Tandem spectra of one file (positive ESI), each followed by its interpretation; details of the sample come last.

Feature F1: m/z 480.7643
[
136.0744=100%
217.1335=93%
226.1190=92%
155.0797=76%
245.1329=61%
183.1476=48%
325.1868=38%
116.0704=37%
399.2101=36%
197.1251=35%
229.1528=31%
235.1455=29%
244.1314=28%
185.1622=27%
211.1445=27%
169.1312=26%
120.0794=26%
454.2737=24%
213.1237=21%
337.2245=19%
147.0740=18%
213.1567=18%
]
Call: Low-mass fragments fit 116.0704 C5H10NO2+. tR 4.8 min.

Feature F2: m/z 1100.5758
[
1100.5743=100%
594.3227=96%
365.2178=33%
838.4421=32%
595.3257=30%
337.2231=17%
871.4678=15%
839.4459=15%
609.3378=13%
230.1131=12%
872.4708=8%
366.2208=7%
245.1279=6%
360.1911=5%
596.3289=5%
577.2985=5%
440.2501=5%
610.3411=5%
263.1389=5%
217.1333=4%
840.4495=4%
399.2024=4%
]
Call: Ion formula C55H78N11O13+; adduct and structure open. Likely class: Carboxylic acids and derivatives. Confidence 0.98. tR 4.7 min.
Assigned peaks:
- 217.1333 C13H17N2O+
- 245.1279 C14H17N2O2+
- 263.1389 C14H19N2O3+
- 1100.5743 C55H78N11O13+ (precursor)

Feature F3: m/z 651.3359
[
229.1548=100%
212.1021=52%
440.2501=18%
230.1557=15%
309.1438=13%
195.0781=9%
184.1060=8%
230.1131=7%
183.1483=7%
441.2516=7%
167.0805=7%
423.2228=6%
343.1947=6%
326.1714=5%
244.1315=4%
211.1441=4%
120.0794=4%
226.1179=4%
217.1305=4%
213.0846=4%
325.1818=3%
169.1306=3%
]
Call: Likely formula C30H46N6O10 ([M+H]+, ion C30H47N6O10+). This scan alone may not settle the call. Confidence 0.88. tR 4.8 min.
Assigned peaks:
- 120.0794 C8H10N+
- 167.0805 C8H11N2O2+
- 183.1483 C10H19N2O+
- 211.1441 C11H19N2O2+
- 212.1021 C9H14N3O3+
- 226.1179 C10H16N3O3+
- 229.1548 C11H21N2O3+
- 230.1131 C9H16N3O4+
- 244.1315 C15H18NO2+

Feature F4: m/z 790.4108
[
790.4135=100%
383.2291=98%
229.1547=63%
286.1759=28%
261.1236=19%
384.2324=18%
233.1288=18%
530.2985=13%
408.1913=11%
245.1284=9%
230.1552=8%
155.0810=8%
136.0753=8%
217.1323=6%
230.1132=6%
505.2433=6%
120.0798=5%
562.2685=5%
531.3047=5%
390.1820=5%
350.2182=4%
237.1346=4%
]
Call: Likely CCC(C)C(NC(=O)C1CCCN1C(=O)CNC(=O)C1CCCN1C(=O)C(Cc1ccccc1)NC(=O)C1CCCN1C(=O)C(N)Cc1ccc(O)cc1)C(=O)O or a close isomer (C41H55N7O9, [M+H]+). Confidence 0.72. tR 4.8 min.
Ranked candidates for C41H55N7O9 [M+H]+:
- CCC(C)C(NC(=O)C1CCCN1C(=O)CNC(=O)C1CCCN1C(=O)C(Cc1ccccc1)NC(=O)C1CCCN1C(=O)C(N)Cc1ccc(O)cc1)C(=O)O: 0.72
- none of these: 0.28
Assigned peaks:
- 120.0798 C8H10N+
- 136.0753 C8H10NO+
- 155.0810 C7H11N2O2+
- 217.1323 C13H17N2O+
- 229.1547 C11H21N2O3+
- 233.1288 C13H17N2O2+
- 237.1346 C11H17N4O2+
- 245.1284 C14H17N2O2+
- 261.1236 C14H17N2O3+
- 790.4135 C41H56N7O9+ (precursor)

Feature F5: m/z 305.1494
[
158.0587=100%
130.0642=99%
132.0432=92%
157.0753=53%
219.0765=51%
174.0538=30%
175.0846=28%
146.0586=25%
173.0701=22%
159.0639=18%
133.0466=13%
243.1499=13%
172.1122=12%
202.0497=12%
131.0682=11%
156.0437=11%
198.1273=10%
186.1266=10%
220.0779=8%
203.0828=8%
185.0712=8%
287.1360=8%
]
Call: Likely formula C16H20N2O4 ([M+H]+, ion C16H21N2O4+). Confidence 0.90. tR 4.9 min.
Assigned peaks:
- 130.0642 C9H8N+
- 132.0432 C8H6NO+
- 146.0586 C9H8NO+
- 156.0437 C10H6NO+
- 157.0753 C10H9N2+
- 158.0587 C10H8NO+
- 172.1122 C12H14N+
- 173.0701 C10H9N2O+
- 174.0538 C10H8NO2+
- 175.0846 C10H11N2O+
- 185.0712 C11H9N2O+
- 186.1266 C13H16N+
- 198.1273 C14H16N+
- 202.0497 C11H8NO3+
- 219.0765 C11H11N2O3+ (C5H10O lost)
- 243.1499 C15H19N2O+ (CH2O3 lost)
- 287.1360 C16H19N2O3+ (H2O lost)

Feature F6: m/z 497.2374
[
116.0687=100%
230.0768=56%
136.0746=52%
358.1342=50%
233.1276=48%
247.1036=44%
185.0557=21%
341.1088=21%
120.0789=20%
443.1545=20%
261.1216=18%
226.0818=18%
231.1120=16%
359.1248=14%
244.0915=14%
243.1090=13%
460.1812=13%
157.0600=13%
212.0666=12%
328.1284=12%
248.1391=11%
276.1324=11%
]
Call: Low-mass fragments fit 116.0687 C5H10NO2+. tR 4.5 min.

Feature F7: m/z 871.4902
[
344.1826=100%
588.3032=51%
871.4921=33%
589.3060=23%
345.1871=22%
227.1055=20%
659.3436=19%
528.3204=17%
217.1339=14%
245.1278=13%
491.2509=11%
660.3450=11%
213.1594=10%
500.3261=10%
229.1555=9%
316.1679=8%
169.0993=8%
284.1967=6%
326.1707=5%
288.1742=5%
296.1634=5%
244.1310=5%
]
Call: Likely formula C43H66N8O11 ([M+H]+, ion C43H67N8O11+). Confidence 0.75. tR 4.8 min.
Assigned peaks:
- 169.0993 C13H13+
- 213.1594 C11H21N2O2+
- 217.1339 C13H17N2O+
- 227.1055 C15H15O2+
- 245.1278 C14H17N2O2+
- 284.1967 C14H26N3O3+
- 296.1634 C19H22NO2+
- 871.4921 C43H67N8O11+ (precursor)

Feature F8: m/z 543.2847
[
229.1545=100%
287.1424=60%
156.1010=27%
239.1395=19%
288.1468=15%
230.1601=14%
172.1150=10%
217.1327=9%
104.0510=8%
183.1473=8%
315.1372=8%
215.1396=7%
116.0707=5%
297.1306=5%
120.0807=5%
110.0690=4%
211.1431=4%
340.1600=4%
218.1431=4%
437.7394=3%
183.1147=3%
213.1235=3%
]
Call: Tentative composition C25H43N4O7S+. Confidence 0.71. tR 4.9 min.
Assigned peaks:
- 104.0510 C4H10NS+
- 116.0707 C5H10NO2+
- 120.0807 C8H10N+
- 156.1010 C8H14NO2+
- 172.1150 C9H18NS+
- 183.1473 C10H19N2O+
- 215.1396 C10H19N2O3+
- 217.1327 C13H17N2O+
- 229.1545 C11H21N2O3+
- 315.1372 C14H23N2O4S+

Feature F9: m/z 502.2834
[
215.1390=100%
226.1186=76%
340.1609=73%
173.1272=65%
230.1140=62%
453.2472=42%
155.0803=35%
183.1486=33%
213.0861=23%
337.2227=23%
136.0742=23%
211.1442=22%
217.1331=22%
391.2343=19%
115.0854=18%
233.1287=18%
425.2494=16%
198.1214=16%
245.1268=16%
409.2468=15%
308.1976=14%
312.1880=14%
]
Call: Low-mass fragments fit 115.0854 C5H11N2O+. tR 4.5 min.

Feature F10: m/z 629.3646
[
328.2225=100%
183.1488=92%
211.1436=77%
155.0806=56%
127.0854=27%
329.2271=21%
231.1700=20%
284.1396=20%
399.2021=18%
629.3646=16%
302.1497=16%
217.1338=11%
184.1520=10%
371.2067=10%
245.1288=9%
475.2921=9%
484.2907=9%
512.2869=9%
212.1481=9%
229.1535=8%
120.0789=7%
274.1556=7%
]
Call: Tentatively CCC(C)C(NC(=O)C1CCCN1C(=O)C(Cc1ccccc1)NC(=O)C1CCCN1C(=O)CN)C(=O)NC(C(=O)O)C(C)C or a related isomer (C32H48N6O7, [M+H]+). Likely class: Polypeptides. Confidence 0.52. tR 4.7 min.
Ranked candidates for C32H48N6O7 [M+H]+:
- CCC(C)C(NC(=O)C1CCCN1C(=O)C(Cc1ccccc1)NC(=O)C1CCCN1C(=O)CN)C(=O)NC(C(=O)O)C(C)C: 0.42
- CC(C)CC(NC(=O)C1CCCN1C(=O)C(Cc1ccccc1)NC(=O)C1CCCN1C(=O)CN)C(=O)NC(C(=O)O)C(C)C (in silico): 0.07
- none of these: 0.51
Assigned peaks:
- 120.0789 C8H10N+
- 127.0854 C6H11N2O+
- 155.0806 C7H11N2O2+
- 183.1488 C10H19N2O+
- 211.1436 C11H19N2O2+
- 217.1338 C13H17N2O+
- 229.1535 C11H21N2O3+
- 231.1700 C11H23N2O3+
- 245.1288 C14H17N2O2+
- 302.1497 C16H20N3O3+
- 328.2225 C16H30N3O4+
- 399.2021 C21H27N4O4+
- 629.3646 C32H49N6O7+ (precursor)

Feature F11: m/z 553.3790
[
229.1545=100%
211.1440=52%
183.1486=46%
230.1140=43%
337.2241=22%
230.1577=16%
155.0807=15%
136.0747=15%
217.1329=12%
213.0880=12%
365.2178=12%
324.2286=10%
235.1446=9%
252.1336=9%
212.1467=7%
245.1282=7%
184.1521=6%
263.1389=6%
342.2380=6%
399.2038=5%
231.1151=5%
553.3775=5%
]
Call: Likely formula C28H49N5O6 ([M+H]+, ion C28H50N5O6+). What was isolated is the M+1 isotope of that ion. Confidence 0.84. tR 4.8 min.

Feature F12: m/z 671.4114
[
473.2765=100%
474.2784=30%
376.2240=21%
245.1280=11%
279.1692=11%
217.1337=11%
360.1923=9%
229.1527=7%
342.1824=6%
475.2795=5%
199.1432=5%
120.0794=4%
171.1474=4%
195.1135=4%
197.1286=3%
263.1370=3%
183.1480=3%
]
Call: Tentatively CC(C)CC(NC(=O)C(Cc1ccccc1)NC(=O)C1CCCN1C(=O)C1CCCN1C(=O)C(NC(=O)C(N)C(C)C)C(C)C)C(=O)O or a related isomer (C35H54N6O7, [M+H]+). Likely class: Polypeptides. Confidence 0.57. tR 4.9 min.
Ranked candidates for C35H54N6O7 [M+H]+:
- CC(C)CC(NC(=O)C(Cc1ccccc1)NC(=O)C1CCCN1C(=O)C1CCCN1C(=O)C(NC(=O)C(N)C(C)C)C(C)C)C(=O)O: 0.57
- CCC(C)C(NC(=O)C(Cc1ccccc1)NC(=O)C1CCCN1C(=O)C1CCCN1C(=O)C(NC(=O)C(N)C(C)C)C(C)C)C(=O)O (in silico): 0.05
- none of these: 0.38
Assigned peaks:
- 120.0794 C8H10N+
- 171.1474 C9H19N2O+
- 199.1432 C10H19N2O2+
- 217.1337 C13H17N2O+
- 229.1527 C11H21N2O3+
- 245.1280 C14H17N2O2+
- 279.1692 C15H23N2O3+
- 473.2765 C25H37N4O5+

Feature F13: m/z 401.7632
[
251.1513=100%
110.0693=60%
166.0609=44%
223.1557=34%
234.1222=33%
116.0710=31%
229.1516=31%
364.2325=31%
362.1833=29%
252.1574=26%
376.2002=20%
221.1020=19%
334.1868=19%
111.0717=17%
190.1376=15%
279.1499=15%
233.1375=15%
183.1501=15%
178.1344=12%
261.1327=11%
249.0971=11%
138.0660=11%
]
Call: Low-mass fragments fit 116.0710 C5H10NO2+. tR 5.1 min.

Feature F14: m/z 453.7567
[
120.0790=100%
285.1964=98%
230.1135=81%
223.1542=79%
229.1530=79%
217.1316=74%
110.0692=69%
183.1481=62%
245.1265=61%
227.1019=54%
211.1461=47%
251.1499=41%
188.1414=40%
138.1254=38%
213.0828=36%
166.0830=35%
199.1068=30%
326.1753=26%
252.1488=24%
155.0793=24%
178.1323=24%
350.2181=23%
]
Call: Unassigned. tR 5.1 min.

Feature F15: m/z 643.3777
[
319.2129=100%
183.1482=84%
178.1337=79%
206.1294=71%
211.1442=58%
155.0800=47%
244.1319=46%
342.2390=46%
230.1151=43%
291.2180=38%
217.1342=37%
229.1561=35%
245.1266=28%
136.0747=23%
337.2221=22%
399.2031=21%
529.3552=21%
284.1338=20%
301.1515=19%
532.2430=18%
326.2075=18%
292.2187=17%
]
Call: Likely formula C33H50N6O7 ([M+H]+, ion C33H51N6O7+). Likely class: Polypeptides. This scan alone may not settle the call. Confidence 0.86. tR 5.0 min.
Ranked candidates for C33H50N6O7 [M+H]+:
- CCC(C)C(NC(=O)C1CCCN1C(=O)C(Cc1ccccc1)NC(=O)C1CCCN1C(=O)CN)C(=O)NC(CC(C)C)C(=O)O: 0.08
- CCC(C)C(NC(=O)C(NC(=O)C1CCCN1C(=O)C(Cc1ccccc1)NC(=O)C1CCCN1C(=O)CN)C(C)CC)C(=O)O: 0.07
- none of these: 0.85
Assigned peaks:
- 136.0747 C8H10NO+
- 155.0800 C7H11N2O2+
- 178.1337 C10H16N3+
- 183.1482 C10H19N2O+
- 211.1442 C11H19N2O2+
- 217.1342 C13H17N2O+
- 244.1319 C15H18NO2+
- 245.1266 C14H17N2O2+
- 284.1338 C11H18N5O4+
- 399.2031 C21H27N4O4+

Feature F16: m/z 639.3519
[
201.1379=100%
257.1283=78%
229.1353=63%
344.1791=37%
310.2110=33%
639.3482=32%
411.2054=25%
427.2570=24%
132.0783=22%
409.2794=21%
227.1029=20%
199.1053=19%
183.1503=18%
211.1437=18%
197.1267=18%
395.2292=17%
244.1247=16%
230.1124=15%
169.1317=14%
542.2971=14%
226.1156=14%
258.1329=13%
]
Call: Likely formula C33H46N6O7 ([M+H]+, ion C33H47N6O7+). Confidence 0.76. tR 4.6 min.
Assigned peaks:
- 169.1317 C9H17N2O+
- 197.1267 C10H17N2O2+
- 201.1379 C13H17N2+
- 211.1437 C11H19N2O2+
- 230.1124 C9H16N3O4+
- 244.1247 C5H18N5O6+
- 257.1283 C15H17N2O2+
- 310.2110 C16H28N3O3+
- 344.1791 C15H26N3O6+
- 542.2971 C28H40N5O6+ (C5H7NO lost)
- 639.3482 C33H47N6O7+ (precursor)

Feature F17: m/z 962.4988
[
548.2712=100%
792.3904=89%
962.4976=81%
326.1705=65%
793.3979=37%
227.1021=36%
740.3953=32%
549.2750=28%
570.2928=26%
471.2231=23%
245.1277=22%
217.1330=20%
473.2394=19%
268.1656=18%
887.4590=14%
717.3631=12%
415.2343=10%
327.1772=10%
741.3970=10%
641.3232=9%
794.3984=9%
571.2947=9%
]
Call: Likely formula C48H67N9O12 ([M+H]+, ion C48H68N9O12+). Likely class: Carboxylic acids and derivatives. Confidence 0.85. tR 5.0 min.
Ranked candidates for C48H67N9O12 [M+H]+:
- CC(NC(=O)C(N)C(C)C)C(=O)N1CCCC1C(=O)NC(Cc1ccccc1)C(=O)N1CCCC1C(=O)NC(CCC(=O)O)C(=O)NC(C(=O)NC(Cc1ccccc1)C(=O)NCC(=O)O)C(C)C (in silico): 0.14
- none of these: 0.86
Assigned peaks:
- 217.1330 C13H17N2O+
- 245.1277 C14H17N2O2+
- 887.4590 C46H63N8O10+ (C2H5NO2 lost)
- 962.4976 C48H68N9O12+ (precursor)

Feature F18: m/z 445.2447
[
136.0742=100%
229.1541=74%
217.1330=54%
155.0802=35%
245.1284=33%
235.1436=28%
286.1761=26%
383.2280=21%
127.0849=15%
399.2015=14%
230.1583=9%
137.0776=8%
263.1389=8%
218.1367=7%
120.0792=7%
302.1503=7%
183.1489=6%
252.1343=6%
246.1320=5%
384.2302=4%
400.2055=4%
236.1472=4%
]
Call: Candidate ion formulas, none certain: C23H33N4O5+ (score 0.12, explains 94%). Mass differences fit C2H6O to 399.2015. tR 4.9 min.

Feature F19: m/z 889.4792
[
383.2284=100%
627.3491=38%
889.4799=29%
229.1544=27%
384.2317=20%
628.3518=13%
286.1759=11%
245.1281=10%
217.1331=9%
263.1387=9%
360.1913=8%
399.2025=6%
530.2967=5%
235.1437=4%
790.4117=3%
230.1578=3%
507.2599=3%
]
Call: Tentatively CCC(C)C(NC(=O)C1CCCN1C(=O)CNC(=O)C1CCCN1C(=O)C(Cc1ccccc1)NC(=O)C1CCCN1C(=O)C(Cc1ccc(O)cc1)NC(=O)C(N)C(C)C)C(=O)O or a related isomer (C46H64N8O10, [M+H]+). Likely class: Carboxylic acids and derivatives. Confidence 0.51. tR 4.9 min.
Ranked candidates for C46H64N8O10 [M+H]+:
- CCC(C)C(NC(=O)C1CCCN1C(=O)CNC(=O)C1CCCN1C(=O)C(Cc1ccccc1)NC(=O)C1CCCN1C(=O)C(Cc1ccc(O)cc1)NC(=O)C(N)C(C)C)C(=O)O: 0.38
- none of these: 0.62
Assigned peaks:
- 217.1331 C13H17N2O+
- 229.1544 C11H21N2O3+
- 245.1281 C14H17N2O2+
- 263.1387 C14H19N2O3+
- 889.4799 C46H65N8O10+ (precursor)

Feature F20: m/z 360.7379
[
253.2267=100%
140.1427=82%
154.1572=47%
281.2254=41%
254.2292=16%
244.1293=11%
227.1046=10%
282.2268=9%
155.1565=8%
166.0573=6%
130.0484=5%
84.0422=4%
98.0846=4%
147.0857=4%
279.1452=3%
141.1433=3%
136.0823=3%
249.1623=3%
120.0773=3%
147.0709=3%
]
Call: Low-mass fragments fit 154.1572 C10H20N+, 140.1427 C9H18N+. tR 5.1 min.

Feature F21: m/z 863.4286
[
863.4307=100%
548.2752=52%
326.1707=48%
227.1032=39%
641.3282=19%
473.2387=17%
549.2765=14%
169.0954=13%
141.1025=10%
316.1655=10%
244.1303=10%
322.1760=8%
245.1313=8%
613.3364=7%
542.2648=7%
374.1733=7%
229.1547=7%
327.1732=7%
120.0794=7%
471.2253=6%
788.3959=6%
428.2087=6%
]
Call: Likely formula C43H58N8O11 ([M+H]+, ion C43H59N8O11+). Confidence 0.78. tR 4.8 min.
Assigned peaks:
- 120.0794 C8H10N+
- 141.1025 C7H13N2O+
- 169.0954 C8H13N2O2+
- 229.1547 C11H21N2O3+
- 788.3959 C41H54N7O9+ (C2H5NO2 lost)
- 863.4307 C43H59N8O11+ (precursor)

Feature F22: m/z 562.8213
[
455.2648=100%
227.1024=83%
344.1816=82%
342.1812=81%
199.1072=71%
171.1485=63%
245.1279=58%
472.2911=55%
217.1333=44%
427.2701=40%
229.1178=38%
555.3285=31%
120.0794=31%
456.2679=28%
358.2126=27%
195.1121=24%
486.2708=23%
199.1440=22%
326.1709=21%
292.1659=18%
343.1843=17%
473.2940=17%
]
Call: Not annotated. tR 4.9 min.

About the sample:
Organism: Staphylococcus aureus
Instrument: impact
Run details: strain: D592; medium: CA-MHB; time: 5.25 h; method: positive polarity, MS2
Project: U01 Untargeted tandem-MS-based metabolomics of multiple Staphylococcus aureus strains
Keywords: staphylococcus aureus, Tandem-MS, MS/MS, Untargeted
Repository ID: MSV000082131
